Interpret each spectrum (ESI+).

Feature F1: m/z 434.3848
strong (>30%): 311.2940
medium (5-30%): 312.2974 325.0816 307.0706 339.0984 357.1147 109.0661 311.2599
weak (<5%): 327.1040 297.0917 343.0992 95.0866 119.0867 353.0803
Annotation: Ion C24H52NO5+, likely [M+NH4]+ of C24H48O5; structure open. Much of the strong signal is not assigned to this ion. Elutes at 6.0 min.

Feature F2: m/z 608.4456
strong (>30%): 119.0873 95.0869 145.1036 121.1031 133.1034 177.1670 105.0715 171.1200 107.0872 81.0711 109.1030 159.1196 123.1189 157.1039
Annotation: Tentative composition C42H58NO2+. This ion alone may not settle the call. Much of the strong signal is not assigned to this ion. Elutes at 7.0 min.

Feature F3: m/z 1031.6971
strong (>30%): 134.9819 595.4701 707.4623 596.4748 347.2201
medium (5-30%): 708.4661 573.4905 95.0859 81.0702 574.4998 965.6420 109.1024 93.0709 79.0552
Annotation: By mass alone: 95.0859 C7H11+, 81.0702 C6H9+. Elutes at 7.0 min.

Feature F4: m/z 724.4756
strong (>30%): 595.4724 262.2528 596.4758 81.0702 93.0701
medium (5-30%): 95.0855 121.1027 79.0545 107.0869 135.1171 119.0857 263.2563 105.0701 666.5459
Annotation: By mass alone: 135.1171 C10H15+, 119.0857 C9H11+, 105.0701 C8H9+, 95.0855 C7H11+, 93.0701 C7H9+, 81.0702 C6H9+, 79.0545 C6H7+. Elutes at 6.9 min.

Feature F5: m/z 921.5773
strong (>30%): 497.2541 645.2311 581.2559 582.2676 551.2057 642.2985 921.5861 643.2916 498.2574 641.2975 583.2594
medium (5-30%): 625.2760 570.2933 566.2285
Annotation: Unassigned. Elutes at 6.3 min.

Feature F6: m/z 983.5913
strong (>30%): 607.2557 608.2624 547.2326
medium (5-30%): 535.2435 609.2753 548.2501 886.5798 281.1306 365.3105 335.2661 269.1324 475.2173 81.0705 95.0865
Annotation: By mass alone: 81.0705 C6H9+. Elutes at 6.5 min.

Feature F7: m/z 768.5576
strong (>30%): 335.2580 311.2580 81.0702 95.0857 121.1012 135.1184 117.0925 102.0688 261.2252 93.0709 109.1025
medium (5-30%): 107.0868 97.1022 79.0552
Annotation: By mass alone: 121.1012 C9H13+, 95.0857 C7H11+, 81.0702 C6H9+. Elutes at 6.4 min.

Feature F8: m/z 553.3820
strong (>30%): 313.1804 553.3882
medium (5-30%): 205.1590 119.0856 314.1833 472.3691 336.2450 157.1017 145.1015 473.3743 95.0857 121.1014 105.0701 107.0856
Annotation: By mass alone: 157.1017 C12H13+, 145.1015 C11H13+, 121.1014 C9H13+, 119.0856 C9H11+, 107.0856 C8H11+, 105.0701 C8H9+, 95.0857 C7H11+. Elutes at 6.6 min.

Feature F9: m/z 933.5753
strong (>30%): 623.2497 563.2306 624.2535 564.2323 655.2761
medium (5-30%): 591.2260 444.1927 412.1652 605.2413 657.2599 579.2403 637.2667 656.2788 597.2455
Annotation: No annotation. Elutes at 6.0 min.

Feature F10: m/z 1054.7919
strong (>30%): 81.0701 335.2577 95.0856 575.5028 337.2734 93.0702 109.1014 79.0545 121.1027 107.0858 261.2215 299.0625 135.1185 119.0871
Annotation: By mass alone: 109.1014 C8H13+, 107.0858 C8H11+, 95.0856 C7H11+, 93.0702 C7H9+, 81.0701 C6H9+, 79.0545 C6H7+. Elutes at 6.8 min.

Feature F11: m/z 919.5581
strong (>30%): 641.2612 [C35H37N4O8+] 551.2661 609.2350 [C34H33N4O7+] 642.2645 565.2453 [C33H33N4O5+]
medium (5-30%): 552.2687 595.2575 [C34H35N4O6+] 521.2183 610.2375 640.2570 547.2342 919.5662 [C55H75N4O8+ precursor] 536.2409 563.2333 [C35H33NO6+•]
Annotation: Tentative composition C55H75N4O8+. Elutes at 6.0 min.

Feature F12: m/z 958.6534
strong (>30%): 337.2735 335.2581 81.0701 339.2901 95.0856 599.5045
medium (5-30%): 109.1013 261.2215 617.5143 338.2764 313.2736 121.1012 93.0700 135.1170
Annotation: By mass alone: 135.1170 C10H15+, 121.1012 C9H13+, 109.1013 C8H13+, 95.0856 C7H11+, 93.0700 C7H9+, 81.0701 C6H9+. Elutes at 6.4 min.

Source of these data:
Organism or sample type: Zea mays
Instrument: Q-Exactive
Preparation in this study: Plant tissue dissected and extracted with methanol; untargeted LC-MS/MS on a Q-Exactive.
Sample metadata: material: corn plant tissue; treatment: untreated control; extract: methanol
Project: Corn-Bacillus Interaction V
